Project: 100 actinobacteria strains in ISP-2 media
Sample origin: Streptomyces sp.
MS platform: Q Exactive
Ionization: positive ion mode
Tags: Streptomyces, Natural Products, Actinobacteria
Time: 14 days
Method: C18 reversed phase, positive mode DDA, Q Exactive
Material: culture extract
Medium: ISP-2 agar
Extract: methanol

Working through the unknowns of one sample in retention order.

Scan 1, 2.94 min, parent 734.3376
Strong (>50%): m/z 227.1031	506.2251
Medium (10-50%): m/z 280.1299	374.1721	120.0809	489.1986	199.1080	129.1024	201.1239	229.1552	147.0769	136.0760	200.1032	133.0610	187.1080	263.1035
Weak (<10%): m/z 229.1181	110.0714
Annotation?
Small ions: 136.0760 C8H10NO+, 129.1024 C6H13N2O+, 120.0809 C8H10N+. Often a marker: 120.0809 (phenylalanine immonium); isomers are possible.

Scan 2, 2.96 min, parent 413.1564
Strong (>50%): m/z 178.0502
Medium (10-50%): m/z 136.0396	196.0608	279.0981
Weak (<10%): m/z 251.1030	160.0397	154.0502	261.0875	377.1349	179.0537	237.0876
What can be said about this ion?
Tentative formulas, best first: C18H25N2O9+, score 0.60; C19H29N2O4S2+, score 0.19. Top candidate: [M+H]+ of C18H24N2O9. If C18H25N2O9+: fragments: 377.1349 C18H21N2O7+, 279.0981 C13H15N2O5+, 261.0875 C13H13N2O4+, 251.1030 C12H15N2O4+, 196.0608 C9H10NO4+, 178.0502 C9H8NO3+, 160.0397 C9H6NO2+, 154.0502 C7H8NO3+, 136.0396 C7H6NO2+.

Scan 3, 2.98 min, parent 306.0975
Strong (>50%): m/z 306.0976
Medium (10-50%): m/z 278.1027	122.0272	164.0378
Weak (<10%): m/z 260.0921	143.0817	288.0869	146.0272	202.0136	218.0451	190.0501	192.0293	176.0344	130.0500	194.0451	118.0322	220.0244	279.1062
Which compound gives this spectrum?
Tentative composition C15H16NO6+.

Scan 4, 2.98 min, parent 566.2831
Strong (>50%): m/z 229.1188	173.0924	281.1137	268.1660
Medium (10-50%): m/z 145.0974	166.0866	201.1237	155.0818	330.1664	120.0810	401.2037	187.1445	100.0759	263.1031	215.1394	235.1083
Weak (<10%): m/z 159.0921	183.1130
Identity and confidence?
Tentative composition C26H40N5O9+.
Annotated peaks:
  401.2037 = C17H29N4O7+
  330.1664 = C14H24N3O6+
  281.1137 = C13H17N2O5+
  268.1660 = C13H22N3O3+
  263.1031 = C13H15N2O4+
  235.1083 = C12H15N2O3+
  229.1188 = C10H17N2O4+
  215.1394 = C10H19N2O3+
  201.1237 = C9H17N2O3+
  187.1445 = C9H19N2O2+
  183.1130 = C9H15N2O2+
  173.0924 = C7H13N2O3+
  166.0866 = C9H12NO2+
  159.0921 = C10H11N2+
  155.0818 = C7H11N2O2+
  145.0974 = C6H13N2O2+
  120.0810 = C8H10N+
  100.0759 = C5H10NO+

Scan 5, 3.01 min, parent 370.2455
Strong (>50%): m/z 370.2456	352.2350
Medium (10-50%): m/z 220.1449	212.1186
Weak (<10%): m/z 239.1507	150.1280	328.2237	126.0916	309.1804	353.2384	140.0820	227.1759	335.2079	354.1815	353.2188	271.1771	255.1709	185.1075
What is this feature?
Tentative composition C17H32N5O4+.
Annotated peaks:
  370.2456 = C17H32N5O4+ precursor
  353.2188 = C17H29N4O4+
  352.2350 = C17H30N5O3+
  335.2079 = C17H27N4O3+
  328.2237 = C16H30N3O4+
  309.1804 = C16H25N2O4+
  271.1771 = C12H23N4O3+
  255.1709 = C13H23N2O3+
  239.1507 = C11H19N4O2+
  227.1759 = C12H23N2O2+
  220.1449 = C12H18N3O+
  185.1075 = C12H13N2+
  150.1280 = C10H16N+
  140.0820 = C6H10N3O+
  126.0916 = C7H12NO+

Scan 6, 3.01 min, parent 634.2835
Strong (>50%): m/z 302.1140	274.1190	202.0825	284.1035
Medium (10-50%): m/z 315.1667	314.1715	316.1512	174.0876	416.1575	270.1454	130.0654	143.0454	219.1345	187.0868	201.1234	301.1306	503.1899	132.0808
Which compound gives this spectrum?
Ion C28H40N7O10+, likely [M+H]+ of C28H39N7O10; structure open.
Annotated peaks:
  416.1575 = C19H22N5O6+
  301.1306 = C15H17N4O3+
  284.1035 = C15H14N3O3+
  274.1190 = C14H16N3O3+
  201.1234 = C9H17N2O3+
  187.0868 = C11H11N2O+
  174.0876 = C6H12N3O3+
  143.0454 = C5H7N2O3+
  132.0808 = C9H10N+
  130.0654 = C9H8N+

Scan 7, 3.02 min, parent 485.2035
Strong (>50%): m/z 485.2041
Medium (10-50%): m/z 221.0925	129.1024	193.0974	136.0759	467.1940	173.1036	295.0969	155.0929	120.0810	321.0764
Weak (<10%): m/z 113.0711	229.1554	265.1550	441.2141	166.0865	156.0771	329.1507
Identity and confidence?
Ion C24H29N4O7+, likely [M+H]+ of C24H28N4O7; structure open.
Annotated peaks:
  485.2041 = C24H29N4O7+ precursor
  467.1940 = C24H27N4O6+
  441.2141 = C23H29N4O5+
  329.1507 = C18H21N2O4+
  321.0764 = C19H13O5+
  295.0969 = C18H15O4+
  265.1550 = C14H21N2O3+
  229.1554 = C11H21N2O3+
  221.0925 = C11H13N2O3+
  193.0974 = C10H13N2O2+
  173.1036 = C6H13N4O2+
  166.0865 = C9H12NO2+
  156.0771 = C6H10N3O2+
  155.0929 = C6H11N4O+
  136.0759 = C8H10NO+
  129.1024 = C6H13N2O+
  120.0810 = C8H10N+
  113.0711 = C5H9N2O+

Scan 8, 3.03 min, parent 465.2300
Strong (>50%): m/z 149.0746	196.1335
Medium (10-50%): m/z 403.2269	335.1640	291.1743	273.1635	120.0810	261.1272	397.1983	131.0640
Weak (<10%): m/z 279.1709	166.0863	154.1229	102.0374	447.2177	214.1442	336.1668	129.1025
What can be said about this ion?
Small ions: 154.1229 C9H16NO+, 129.1025 C6H13N2O+, 120.0810 C8H10N+. Often a marker: 120.0810 (phenylalanine immonium); isomers are possible.

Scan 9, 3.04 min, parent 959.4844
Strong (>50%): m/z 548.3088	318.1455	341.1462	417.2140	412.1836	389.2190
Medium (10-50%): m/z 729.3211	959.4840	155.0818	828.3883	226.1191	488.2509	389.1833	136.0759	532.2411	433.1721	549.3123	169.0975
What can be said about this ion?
Small ions: 136.0759 C8H10NO+. Often a marker: 136.0759 (tyrosine immonium); isomers are possible.

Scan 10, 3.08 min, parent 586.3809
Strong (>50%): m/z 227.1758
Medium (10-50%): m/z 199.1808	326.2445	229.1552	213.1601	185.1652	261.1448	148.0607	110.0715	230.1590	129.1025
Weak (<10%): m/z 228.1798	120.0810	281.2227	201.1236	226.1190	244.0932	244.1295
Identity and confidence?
Tentative composition C28H52N5O8+.
Annotated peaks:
  326.2445 = C17H32N3O3+
  281.2227 = C16H29N2O2+
  261.1448 = C11H21N2O5+
  244.1295 = C10H18N3O4+
  244.0932 = C9H14N3O5+
  229.1552 = C11H21N2O3+
  227.1758 = C12H23N2O2+
  226.1190 = C10H16N3O3+
  213.1601 = C11H21N2O2+
  201.1236 = C9H17N2O3+
  199.1808 = C11H23N2O+
  185.1652 = C10H21N2O+
  148.0607 = C5H10NO4+
  129.1025 = C6H13N2O+
  120.0810 = C8H10N+
  110.0715 = C5H8N3+

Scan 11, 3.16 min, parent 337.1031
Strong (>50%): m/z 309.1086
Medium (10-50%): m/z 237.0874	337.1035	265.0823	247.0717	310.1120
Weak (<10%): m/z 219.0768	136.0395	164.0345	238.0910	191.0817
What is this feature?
Tentative composition C15H17N2O7+.
Annotated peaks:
  337.1035 = C15H17N2O7+ precursor
  309.1086 = C14H17N2O6+
  265.0823 = C12H13N2O5+
  247.0717 = C12H11N2O4+
  237.0874 = C11H13N2O4+
  219.0768 = C11H11N2O3+
  164.0345 = C8H6NO3+
  136.0395 = C7H6NO2+

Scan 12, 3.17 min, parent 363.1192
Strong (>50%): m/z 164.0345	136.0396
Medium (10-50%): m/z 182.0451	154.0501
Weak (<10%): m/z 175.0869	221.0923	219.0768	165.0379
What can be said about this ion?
Tentative composition C17H19N2O7+. Another ion of the same compound would help confirm this.
Annotated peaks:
  221.0923 = C11H13N2O3+
  219.0768 = C11H11N2O3+
  182.0451 = C8H8NO4+
  175.0869 = C10H11N2O+
  164.0345 = C8H6NO3+
  154.0501 = C7H8NO3+
  136.0396 = C7H6NO2+

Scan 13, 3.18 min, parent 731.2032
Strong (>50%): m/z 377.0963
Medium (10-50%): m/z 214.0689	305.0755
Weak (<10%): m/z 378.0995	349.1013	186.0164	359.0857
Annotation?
Ion C30H36N4NaO16+, likely [2M+Na]+ of C15H18N2O8; structure open. Another ion of the same compound would help confirm this.
Annotated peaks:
  214.0689 = C7H13NNaO5+
  186.0164 = C8H5NNaO3+

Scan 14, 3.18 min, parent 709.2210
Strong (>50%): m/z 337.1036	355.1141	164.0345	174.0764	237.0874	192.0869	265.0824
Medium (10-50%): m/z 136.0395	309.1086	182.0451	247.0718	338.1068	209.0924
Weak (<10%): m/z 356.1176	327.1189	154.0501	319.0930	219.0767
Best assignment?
Tentative composition C30H37N4O16+. Another ion of the same compound would help confirm this.
Annotated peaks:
  355.1141 = C15H19N2O8+
  337.1036 = C15H17N2O7+
  327.1189 = C14H19N2O7+
  319.0930 = C15H15N2O6+
  309.1086 = C14H17N2O6+
  265.0824 = C12H13N2O5+
  247.0718 = C12H11N2O4+
  237.0874 = C11H13N2O4+
  219.0767 = C11H11N2O3+
  209.0924 = C10H13N2O3+
  192.0869 = C7H14NO5+
  182.0451 = C8H8NO4+
  174.0764 = C7H12NO4+
  164.0345 = C8H6NO3+
  154.0501 = C7H8NO3+
  136.0395 = C7H6NO2+

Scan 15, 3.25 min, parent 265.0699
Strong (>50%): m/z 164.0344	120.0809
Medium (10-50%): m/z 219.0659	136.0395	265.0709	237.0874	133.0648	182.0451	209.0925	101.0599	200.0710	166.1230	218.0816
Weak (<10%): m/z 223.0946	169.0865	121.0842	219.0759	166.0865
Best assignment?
Small ions: 169.0865 C9H13O3+, 101.0599 C5H9O2+.

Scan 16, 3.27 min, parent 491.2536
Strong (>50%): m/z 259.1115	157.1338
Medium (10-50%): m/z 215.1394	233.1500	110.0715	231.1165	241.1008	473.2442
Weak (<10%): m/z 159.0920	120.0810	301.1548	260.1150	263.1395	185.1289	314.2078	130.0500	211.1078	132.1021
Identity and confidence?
Tentative composition C21H39N4O7S+.
Annotated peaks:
  473.2442 = C21H37N4O6S+
  314.2078 = C15H28N3O4+
  301.1548 = C9H25N4O5S+
  263.1395 = C14H19N2O3+
  233.1500 = C10H21N2O4+
  215.1394 = C10H19N2O3+
  185.1289 = C9H17N2O2+
  159.0920 = C10H11N2+
  157.1338 = C8H17N2O+
  130.0500 = C5H8NO3+
  120.0810 = C8H10N+
  110.0715 = C5H8N3+

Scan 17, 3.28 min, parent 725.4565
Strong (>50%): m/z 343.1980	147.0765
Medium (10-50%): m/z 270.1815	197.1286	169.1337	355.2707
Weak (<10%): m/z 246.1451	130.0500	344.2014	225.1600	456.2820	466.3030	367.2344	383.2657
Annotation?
Small ions: 169.1337 C9H17N2O+, 147.0765 C5H11N2O3+, 130.0500 C5H8NO3+.

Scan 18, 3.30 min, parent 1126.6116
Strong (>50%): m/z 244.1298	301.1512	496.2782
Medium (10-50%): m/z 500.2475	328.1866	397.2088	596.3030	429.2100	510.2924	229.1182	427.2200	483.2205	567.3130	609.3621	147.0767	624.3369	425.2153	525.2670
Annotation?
Small ions: 147.0767 C5H11N2O3+.

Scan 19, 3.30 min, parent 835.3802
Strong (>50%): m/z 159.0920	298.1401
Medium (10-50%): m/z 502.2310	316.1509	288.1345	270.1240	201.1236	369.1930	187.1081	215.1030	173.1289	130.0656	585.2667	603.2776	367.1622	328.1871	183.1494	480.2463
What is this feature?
Small ions: 159.0920 C10H11N2+, 130.0656 C9H8N+. Often a marker: 159.0920 (tryptophan immonium), 130.0656 (indole methylene); isomers are possible.

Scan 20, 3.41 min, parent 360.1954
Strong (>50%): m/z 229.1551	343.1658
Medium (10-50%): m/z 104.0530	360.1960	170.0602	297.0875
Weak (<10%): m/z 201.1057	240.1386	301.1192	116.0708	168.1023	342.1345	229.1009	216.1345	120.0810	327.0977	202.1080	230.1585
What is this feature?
Ion C16H30N3O4S+, likely [M+H]+ of C16H29N3O4S; structure open.
Structure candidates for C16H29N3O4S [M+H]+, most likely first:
  Met-Pro-Ile, CCC(C)C(NC(=O)C1CCCN1C(=O)C(N)CCSC)C(=O)O (0.38)
  Met-Pro-Leu, CSCCC(N)C(=O)N1CCCC1C(=O)NC(CC(C)C)C(=O)O (0.09)
  CSCCC(N)C(=O)N1CCC(C(=O)NC(C(=O)O)C(C)C)CC1 (0.04)
  COC(=O)C(NC(=O)C1CCCN1C(=O)C(N)CCSC)C(C)C (in silico) (0.04)
  none of these (0.45)
Annotated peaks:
  360.1960 = C16H30N3O4S+ precursor
  240.1386 = C8H22N3O3S+
  229.1551 = C11H21N2O3+
  229.1009 = C10H17N2O2S+
  216.1345 = C9H18N3O3+
  202.1080 = C9H16NO4+
  201.1057 = C9H17N2OS+
  168.1023 = C9H14NO2+
  120.0810 = C8H10N+
  116.0708 = C5H10NO2+
  104.0530 = C4H10NS+

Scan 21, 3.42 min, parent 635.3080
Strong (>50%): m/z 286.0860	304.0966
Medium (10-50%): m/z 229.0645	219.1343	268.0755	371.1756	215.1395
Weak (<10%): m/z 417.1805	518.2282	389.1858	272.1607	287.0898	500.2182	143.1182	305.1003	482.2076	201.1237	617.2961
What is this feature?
Tentative formulas, best first: C34H43N4O8+, score 0.13.

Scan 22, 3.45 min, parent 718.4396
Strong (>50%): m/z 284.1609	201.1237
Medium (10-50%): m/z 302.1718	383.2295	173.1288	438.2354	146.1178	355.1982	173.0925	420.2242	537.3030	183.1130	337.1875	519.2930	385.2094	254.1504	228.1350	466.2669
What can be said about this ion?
Small ions: 146.1178 C7H16NO2+.

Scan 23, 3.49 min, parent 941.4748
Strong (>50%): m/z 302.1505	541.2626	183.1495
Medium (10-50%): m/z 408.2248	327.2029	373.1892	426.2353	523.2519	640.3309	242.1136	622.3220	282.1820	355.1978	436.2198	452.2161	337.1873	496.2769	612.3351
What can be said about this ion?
No confident match or formula.

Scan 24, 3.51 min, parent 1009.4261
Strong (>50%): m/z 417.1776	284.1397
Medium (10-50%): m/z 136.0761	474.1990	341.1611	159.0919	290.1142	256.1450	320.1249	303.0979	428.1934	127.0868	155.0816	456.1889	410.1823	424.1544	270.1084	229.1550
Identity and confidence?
Small ions: 159.0919 C10H11N2+, 155.0816 C7H11N2O2+, 136.0761 C8H10NO+, 127.0868 C6H11N2O+. Often a marker: 159.0919 (tryptophan immonium), 136.0761 (tyrosine immonium); isomers are possible.

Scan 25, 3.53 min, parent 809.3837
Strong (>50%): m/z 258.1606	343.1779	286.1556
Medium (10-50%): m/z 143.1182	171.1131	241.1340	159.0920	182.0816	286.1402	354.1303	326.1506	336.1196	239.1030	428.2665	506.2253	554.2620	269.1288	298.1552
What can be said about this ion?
Tentative composition C39H53N8O11+.
Annotated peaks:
  506.2253 = C23H32N5O8+
  326.1506 = C18H20N3O3+
  298.1552 = C17H20N3O2+
  286.1556 = C16H20N3O2+
  269.1288 = C16H17N2O2+
  258.1606 = C15H20N3O+
  241.1340 = C15H17N2O+
  182.0816 = C9H12NO3+
  171.1131 = C8H15N2O2+
  159.0920 = C10H11N2+
  143.1182 = C7H15N2O+
